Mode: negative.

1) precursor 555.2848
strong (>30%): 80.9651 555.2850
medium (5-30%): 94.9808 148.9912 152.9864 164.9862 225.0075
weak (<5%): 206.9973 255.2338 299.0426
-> A weak lead: SQMG 16:0, C25H48O11S, [M-H]-. (p = 0.62). CE 27.5.
Fragment ions: m/z 80.9651 HO3S-; m/z 94.9808 CH3O3S-; m/z 148.9912 C4H5O4S-; m/z 152.9864 C3H5O5S-; m/z 164.9862 C4H5O5S-; m/z 206.9973 C6H7O6S-; m/z 225.0075 C6H9O7S-; m/z 255.2338 C16H31O2-; m/z 555.2850 C25H47O11S- precursor

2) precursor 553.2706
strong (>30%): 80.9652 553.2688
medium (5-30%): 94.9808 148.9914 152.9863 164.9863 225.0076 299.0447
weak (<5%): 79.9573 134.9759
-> C25H45O11S-; most likely C25H46O11S as [M-H]-. No structure assigned. Likely class: Glycerolipids. (p = 0.99). CE 27.5.
Fragment ions: m/z 80.9652 HO3S-; m/z 94.9808 CH3O3S-; m/z 134.9759 C3H3O4S-; m/z 148.9914 C4H5O4S-; m/z 152.9863 C3H5O5S-; m/z 164.9863 C4H5O5S-; m/z 225.0076 C6H9O7S-; m/z 299.0447 C9H15O9S-; m/z 553.2688 C25H45O11S- precursor

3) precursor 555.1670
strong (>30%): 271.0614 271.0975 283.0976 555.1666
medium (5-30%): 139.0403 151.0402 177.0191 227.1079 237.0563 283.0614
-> Best ion formula, uncertain: C32H27O9-. (p = 0.63). CE 27.5.
Fragment ions: m/z 139.0403 C7H7O3-; m/z 151.0402 C8H7O3-; m/z 177.0191 C9H5O4-; m/z 227.1079 C15H15O2-; m/z 237.0563 C15H9O3-; m/z 271.0614 C15H11O5-; m/z 271.0975 C16H15O4-; m/z 283.0614 C16H11O5-; m/z 283.0976 C17H15O4-; m/z 555.1666 C32H27O9- precursor

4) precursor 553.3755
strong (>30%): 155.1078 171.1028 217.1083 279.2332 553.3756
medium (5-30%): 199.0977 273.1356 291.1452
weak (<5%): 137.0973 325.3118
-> Best ion formula, uncertain: C31H53O8-. (p = 0.51). CE 27.5.
Fragment ions: m/z 137.0973 C9H13O-; m/z 155.1078 C9H15O2-; m/z 171.1028 C9H15O3-; m/z 199.0977 C10H15O4-; m/z 217.1083 C10H17O5-; m/z 273.1356 C13H21O6-; m/z 279.2332 C18H31O2-; m/z 291.1452 C13H23O7-; m/z 325.3118 C21H41O2-; m/z 553.3756 C31H53O8- precursor

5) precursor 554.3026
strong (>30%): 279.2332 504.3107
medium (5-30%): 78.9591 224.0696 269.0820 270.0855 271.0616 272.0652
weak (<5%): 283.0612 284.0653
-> A weak lead: LPC 18:2, C26H50NO7P, [M+Cl]-. (p = 0.69). CE 27.5.
Fragment ions: m/z 279.2332 C18H31O2-

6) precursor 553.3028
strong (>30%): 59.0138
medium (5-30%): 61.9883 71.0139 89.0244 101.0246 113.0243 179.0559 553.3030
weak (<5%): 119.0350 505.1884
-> Best ion formula, uncertain: C29H45O10-. (p = 0.51). CE 27.5.
Fragment ions: m/z 59.0138 C2H3O2-; m/z 71.0139 C3H3O2-; m/z 89.0244 C3H5O3-; m/z 101.0246 C4H5O3-; m/z 113.0243 C5H5O3-; m/z 119.0350 C4H7O4-; m/z 179.0559 C6H11O6-; m/z 553.3030 C29H45O10- precursor

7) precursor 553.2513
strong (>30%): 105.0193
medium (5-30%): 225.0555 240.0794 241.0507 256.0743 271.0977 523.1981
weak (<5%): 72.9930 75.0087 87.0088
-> Tentative formulas, best first: C24H41O14- 0.73. If C24H41O14-: assigned ions: 271.0977 C16H15O4-, 241.0507 C14H9O4-, 225.0555 C14H9O3-, 105.0193 C3H5O4-, 87.0088 C3H3O3-, 75.0087 C2H3O3-. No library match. CE 27.5.

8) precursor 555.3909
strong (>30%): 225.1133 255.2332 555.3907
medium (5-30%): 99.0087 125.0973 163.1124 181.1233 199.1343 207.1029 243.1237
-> Best ion formula, uncertain: C31H55O8-. CE 27.5.
Fragment ions: m/z 99.0087 C4H3O3-; m/z 125.0973 C8H13O-; m/z 163.1124 C11H15O-; m/z 181.1233 C11H17O2-; m/z 199.1343 C11H19O3-; m/z 207.1029 C12H15O3-; m/z 225.1133 C12H17O4-; m/z 243.1237 C12H19O5-; m/z 255.2332 C16H31O2-; m/z 555.3907 C31H55O8- precursor

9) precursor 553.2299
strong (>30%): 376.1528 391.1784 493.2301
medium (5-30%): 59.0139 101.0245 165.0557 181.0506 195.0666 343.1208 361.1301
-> C27H37O12-; most likely C27H38O12 as [M-H]-. No structure assigned. CE 27.5.

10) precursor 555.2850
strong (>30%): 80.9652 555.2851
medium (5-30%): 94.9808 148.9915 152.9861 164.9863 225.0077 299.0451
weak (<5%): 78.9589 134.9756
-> A weak lead: SQMG 16:0, C25H48O11S, [M-H]-. (p = 0.62). CE 27.5.
Fragment ions: m/z 80.9652 HO3S-; m/z 94.9808 CH3O3S-; m/z 134.9756 C3H3O4S-; m/z 148.9915 C4H5O4S-; m/z 152.9861 C3H5O5S-; m/z 164.9863 C4H5O5S-; m/z 225.0077 C6H9O7S-; m/z 299.0451 C9H15O9S-; m/z 555.2851 C25H47O11S- precursor

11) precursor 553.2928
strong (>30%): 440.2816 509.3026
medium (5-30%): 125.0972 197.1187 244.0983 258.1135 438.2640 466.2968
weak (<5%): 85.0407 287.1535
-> Mass differences fit CO2 to 509.3026. By mass alone: 125.0972 C8H13O-. Tentative formulas, best first: C31H41N2O7- 0.25. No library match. CE 27.5.

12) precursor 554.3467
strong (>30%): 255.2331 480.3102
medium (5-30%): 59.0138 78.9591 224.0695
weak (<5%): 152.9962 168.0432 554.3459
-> Likely the lipid LPC 16:0 (C24H50NO7P, [M+CH3COO]-). (p = 0.76). CE 27.5.
Fragment ions: m/z 59.0138 C2H3O2-; m/z 78.9591 O3P-; m/z 224.0695 C7H15NO5P-; m/z 255.2331 C16H31O2-; m/z 480.3102 C23H47NO7P-; m/z 554.3459 C26H53NO9P- precursor

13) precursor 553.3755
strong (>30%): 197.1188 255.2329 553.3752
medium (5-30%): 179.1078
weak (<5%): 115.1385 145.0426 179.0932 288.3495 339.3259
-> Best ion formula, uncertain: C31H53O8-. CE 27.5.
Fragment ions: m/z 179.0932 C7H15O5-; m/z 179.1078 C11H15O2-; m/z 197.1188 C11H17O3-; m/z 255.2329 C16H31O2-; m/z 339.3259 C22H43O2-; m/z 553.3752 C31H53O8- precursor

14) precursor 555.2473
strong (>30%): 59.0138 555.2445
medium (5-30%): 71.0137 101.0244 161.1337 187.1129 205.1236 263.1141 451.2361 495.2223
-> Best ion formula, uncertain: C27H39O12-. (p = 0.67). CE 27.5.
Fragment ions: m/z 59.0138 C2H3O2-; m/z 71.0137 C3H3O2-; m/z 101.0244 C4H5O3-; m/z 161.1337 C12H17-; m/z 187.1129 C13H15O-; m/z 205.1236 C13H17O2-; m/z 263.1141 C11H19O7-; m/z 495.2223 C25H35O10-; m/z 555.2445 C27H39O12- precursor

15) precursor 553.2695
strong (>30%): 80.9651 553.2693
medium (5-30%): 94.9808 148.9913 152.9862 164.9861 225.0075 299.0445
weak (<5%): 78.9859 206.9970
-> C25H45O11S-; most likely C25H46O11S as [M-H]-. No structure assigned. Likely class: Glycerolipids. (p = 0.99). CE 27.5.
Fragment ions: m/z 78.9859 CH3O2S-; m/z 80.9651 HO3S-; m/z 94.9808 CH3O3S-; m/z 148.9913 C4H5O4S-; m/z 152.9862 C3H5O5S-; m/z 164.9861 C4H5O5S-; m/z 206.9970 C6H7O6S-; m/z 225.0075 C6H9O7S-; m/z 299.0445 C9H15O9S-; m/z 553.2693 C25H45O11S- precursor

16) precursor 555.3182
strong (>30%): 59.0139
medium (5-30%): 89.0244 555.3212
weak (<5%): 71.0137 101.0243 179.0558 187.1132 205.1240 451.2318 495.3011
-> Tentative formulas, best first: C29H47O10- 0.86; C30H43N4O6- 0.14. If C29H47O10-: fragments: 89.0244 C3H5O3-, 59.0139 C2H3O2-. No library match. CE 27.5.

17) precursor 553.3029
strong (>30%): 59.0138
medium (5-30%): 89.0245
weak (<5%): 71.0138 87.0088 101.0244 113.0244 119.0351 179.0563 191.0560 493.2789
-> Best ion formula, uncertain: C29H45O10-. (p = 0.51). CE 27.5.
Fragment ions: m/z 59.0138 C2H3O2-; m/z 71.0138 C3H3O2-; m/z 89.0245 C3H5O3-; m/z 179.0563 C6H11O6-

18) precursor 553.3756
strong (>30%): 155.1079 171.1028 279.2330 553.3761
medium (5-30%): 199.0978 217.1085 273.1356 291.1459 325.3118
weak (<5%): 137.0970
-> Best ion formula, uncertain: C31H53O8-. (p = 0.51). CE 27.5.
Fragment ions: m/z 137.0970 C9H13O-; m/z 155.1079 C9H15O2-; m/z 171.1028 C9H15O3-; m/z 199.0978 C10H15O4-; m/z 217.1085 C10H17O5-; m/z 273.1356 C13H21O6-; m/z 279.2330 C18H31O2-; m/z 291.1459 C13H23O7-; m/z 325.3118 C21H41O2-; m/z 553.3761 C31H53O8- precursor

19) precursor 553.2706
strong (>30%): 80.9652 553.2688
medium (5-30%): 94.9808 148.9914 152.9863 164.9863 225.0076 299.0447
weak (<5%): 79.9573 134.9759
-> C25H45O11S-; most likely C25H46O11S as [M-H]-. No structure assigned. Likely class: Glycerolipids. (p = 0.99). CE 27.5.
Fragment ions: m/z 80.9652 HO3S-; m/z 94.9808 CH3O3S-; m/z 134.9759 C3H3O4S-; m/z 148.9914 C4H5O4S-; m/z 152.9863 C3H5O5S-; m/z 164.9863 C4H5O5S-; m/z 225.0076 C6H9O7S-; m/z 299.0447 C9H15O9S-; m/z 553.2688 C25H45O11S- precursor

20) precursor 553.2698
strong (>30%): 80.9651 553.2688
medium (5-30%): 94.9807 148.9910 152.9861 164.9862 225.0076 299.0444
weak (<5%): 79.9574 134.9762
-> C25H45O11S-; most likely C25H46O11S as [M-H]-. No structure assigned. Likely class: Glycerolipids. (p = 0.99). CE 27.5.
Fragment ions: m/z 80.9651 HO3S-; m/z 94.9807 CH3O3S-; m/z 134.9762 C3H3O4S-; m/z 148.9910 C4H5O4S-; m/z 152.9861 C3H5O5S-; m/z 164.9862 C4H5O5S-; m/z 225.0076 C6H9O7S-; m/z 299.0444 C9H15O9S-; m/z 553.2688 C25H45O11S- precursor

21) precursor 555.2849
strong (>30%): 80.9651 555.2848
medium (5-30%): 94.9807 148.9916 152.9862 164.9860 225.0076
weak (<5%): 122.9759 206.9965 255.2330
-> A weak lead: SQMG 16:0, C25H48O11S, [M-H]-. (p = 0.62). CE 27.5.
Fragment ions: m/z 80.9651 HO3S-; m/z 94.9807 CH3O3S-; m/z 122.9759 C2H3O4S-; m/z 148.9916 C4H5O4S-; m/z 152.9862 C3H5O5S-; m/z 164.9860 C4H5O5S-; m/z 206.9965 C6H7O6S-; m/z 225.0076 C6H9O7S-; m/z 255.2330 C16H31O2-; m/z 555.2848 C25H47O11S- precursor

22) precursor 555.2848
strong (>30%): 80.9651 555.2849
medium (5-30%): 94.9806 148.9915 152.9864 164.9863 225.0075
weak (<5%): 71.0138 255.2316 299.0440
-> A weak lead: SQMG 16:0, C25H48O11S, [M-H]-. (p = 0.62). CE 27.5.
Fragment ions: m/z 71.0138 C3H3O2-; m/z 80.9651 HO3S-; m/z 94.9806 CH3O3S-; m/z 148.9915 C4H5O4S-; m/z 152.9864 C3H5O5S-; m/z 164.9863 C4H5O5S-; m/z 225.0075 C6H9O7S-; m/z 299.0440 C9H15O9S-; m/z 555.2849 C25H47O11S- precursor

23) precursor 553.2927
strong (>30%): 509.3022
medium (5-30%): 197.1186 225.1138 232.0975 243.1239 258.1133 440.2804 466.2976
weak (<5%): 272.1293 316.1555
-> Mass differences fit CO2 to 509.3022. Tentative formulas, best first: C31H41N2O7- 0.23. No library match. CE 27.5.

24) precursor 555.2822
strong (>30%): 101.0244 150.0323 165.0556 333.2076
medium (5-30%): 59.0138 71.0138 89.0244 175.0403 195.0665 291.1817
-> Best ion formula, uncertain: C28H43O11-. (p = 0.71). CE 27.5.
Fragment ions: m/z 59.0138 C2H3O2-; m/z 71.0138 C3H3O2-; m/z 89.0244 C3H5O3-; m/z 101.0244 C4H5O3-; m/z 150.0323 C8H6O3-•; m/z 165.0556 C9H9O3-; m/z 175.0403 C10H7O3-; m/z 195.0665 C10H11O4-; m/z 291.1817 C14H27O6-; m/z 333.2076 C20H29O4-

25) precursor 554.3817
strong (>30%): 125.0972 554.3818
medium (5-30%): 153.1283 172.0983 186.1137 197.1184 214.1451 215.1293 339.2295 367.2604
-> By mass alone: 172.0983 C8H14NO3-, 153.1283 C10H17O-, 125.0972 C8H13O-. Tentative formulas, best first: C29H52N3O7- 0.48. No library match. CE 27.5.

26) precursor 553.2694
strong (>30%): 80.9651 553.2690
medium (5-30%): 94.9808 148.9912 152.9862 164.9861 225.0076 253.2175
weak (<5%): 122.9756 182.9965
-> C25H45O11S-; most likely C25H46O11S as [M-H]-. No structure assigned. Likely class: Glycerolipids. (p = 0.99). CE 27.5.
Fragment ions: m/z 80.9651 HO3S-; m/z 94.9808 CH3O3S-; m/z 122.9756 C2H3O4S-; m/z 148.9912 C4H5O4S-; m/z 152.9862 C3H5O5S-; m/z 164.9861 C4H5O5S-; m/z 182.9965 C4H7O6S-; m/z 225.0076 C6H9O7S-; m/z 253.2175 C16H29O2-; m/z 553.2690 C25H45O11S- precursor

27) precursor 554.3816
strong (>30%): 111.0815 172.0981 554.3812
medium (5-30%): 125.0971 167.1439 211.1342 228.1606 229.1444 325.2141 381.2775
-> Tentative formulas, best first: C27H57NO8P- 0.59; C29H52N3O7- 0.29. If C27H57NO8P-: peaks explained: 381.2775 C19H42O5P-, 325.2141 C15H34O5P-, 229.1444 C12H21O4-, 228.1606 C12H22NO3-, 211.1342 C12H19O3-, 172.0981 C8H14NO3-, 167.1439 C11H19O-, 125.0971 C8H13O-, 111.0815 C7H11O-. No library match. CE 27.5.

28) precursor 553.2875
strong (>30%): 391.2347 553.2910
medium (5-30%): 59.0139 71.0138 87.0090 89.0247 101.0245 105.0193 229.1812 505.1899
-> Mass differences fit C6H10O5 to 391.2347, C12H20O10 to 229.1812. By mass alone: 105.0193 C3H5O4-, 101.0245 C4H5O3-, 89.0247 C3H5O3-, 87.0090 C3H3O3-, 71.0138 C3H3O2-, 59.0139 C2H3O2-. Often a marker: 89.0247 (lactate); isomers are possible. Tentative formulas, best first: C26H41N4O9- 0.21. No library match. CE 27.5.

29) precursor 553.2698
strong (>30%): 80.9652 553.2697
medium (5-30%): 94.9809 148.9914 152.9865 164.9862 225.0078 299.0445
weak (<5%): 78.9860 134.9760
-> C25H45O11S-; most likely C25H46O11S as [M-H]-. No structure assigned. Likely class: Glycerolipids. (p = 0.99). CE 27.5.
Fragment ions: m/z 78.9860 CH3O2S-; m/z 80.9652 HO3S-; m/z 94.9809 CH3O3S-; m/z 134.9760 C3H3O4S-; m/z 148.9914 C4H5O4S-; m/z 152.9865 C3H5O5S-; m/z 164.9862 C4H5O5S-; m/z 225.0078 C6H9O7S-; m/z 299.0445 C9H15O9S-; m/z 553.2697 C25H45O11S- precursor

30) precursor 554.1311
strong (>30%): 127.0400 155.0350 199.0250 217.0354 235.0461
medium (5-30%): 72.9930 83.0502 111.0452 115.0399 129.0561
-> Tentative formulas, best first: C27H24NO12- 0.85. If right, neutral C27H25NO12, [M-H]-. If C27H24NO12-: fragments: 235.0461 C8H11O8-, 217.0354 C8H9O7-, 199.0250 C8H7O6-, 155.0350 C7H7O4-, 129.0561 C6H9O3-, 127.0400 C6H7O3-, 115.0399 C5H7O3-, 111.0452 C6H7O2-, 83.0502 C5H7O-, 72.9930 C2HO3-. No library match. CE 27.5.

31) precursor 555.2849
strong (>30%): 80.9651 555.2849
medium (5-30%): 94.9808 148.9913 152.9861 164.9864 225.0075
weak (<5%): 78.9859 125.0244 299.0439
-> A weak lead: SQMG 16:0, C25H48O11S, [M-H]-. (p = 0.62). CE 27.5.
Fragment ions: m/z 78.9859 CH3O2S-; m/z 80.9651 HO3S-; m/z 94.9808 CH3O3S-; m/z 125.0244 C6H5O3-; m/z 148.9913 C4H5O4S-; m/z 152.9861 C3H5O5S-; m/z 164.9864 C4H5O5S-; m/z 225.0075 C6H9O7S-; m/z 299.0439 C9H15O9S-; m/z 555.2849 C25H47O11S- precursor

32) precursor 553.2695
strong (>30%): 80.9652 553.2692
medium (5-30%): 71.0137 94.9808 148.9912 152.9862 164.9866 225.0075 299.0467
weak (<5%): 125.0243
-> C25H45O11S-; most likely C25H46O11S as [M-H]-. No structure assigned. Likely class: Glycerolipids. (p = 0.99). CE 27.5.
Fragment ions: m/z 71.0137 C3H3O2-; m/z 80.9652 HO3S-; m/z 94.9808 CH3O3S-; m/z 125.0243 C6H5O3-; m/z 148.9912 C4H5O4S-; m/z 152.9862 C3H5O5S-; m/z 164.9866 C4H5O5S-; m/z 225.0075 C6H9O7S-; m/z 553.2692 C25H45O11S- precursor

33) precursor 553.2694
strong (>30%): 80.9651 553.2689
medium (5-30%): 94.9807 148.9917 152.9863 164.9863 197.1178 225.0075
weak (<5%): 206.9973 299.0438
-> C25H45O11S-; most likely C25H46O11S as [M-H]-. No structure assigned. Likely class: Glycerolipids. (p = 0.99). CE 27.5.
Fragment ions: m/z 80.9651 HO3S-; m/z 94.9807 CH3O3S-; m/z 148.9917 C4H5O4S-; m/z 152.9863 C3H5O5S-; m/z 164.9863 C4H5O5S-; m/z 197.1178 C11H17O3-; m/z 206.9973 C6H7O6S-; m/z 225.0075 C6H9O7S-; m/z 299.0438 C9H15O9S-; m/z 553.2689 C25H45O11S- precursor

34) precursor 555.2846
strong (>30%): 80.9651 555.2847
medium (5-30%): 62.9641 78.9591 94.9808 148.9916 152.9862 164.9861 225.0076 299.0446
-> A weak lead: SQMG 16:0, C25H48O11S, [M-H]-. (p = 0.60). CE 27.5.
Fragment ions: m/z 80.9651 HO3S-; m/z 94.9808 CH3O3S-; m/z 148.9916 C4H5O4S-; m/z 152.9862 C3H5O5S-; m/z 164.9861 C4H5O5S-; m/z 225.0076 C6H9O7S-; m/z 299.0446 C9H15O9S-; m/z 555.2847 C25H47O11S- precursor

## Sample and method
Source given for the study: Coptis chinensis
Instrument: Q Exactive
Project: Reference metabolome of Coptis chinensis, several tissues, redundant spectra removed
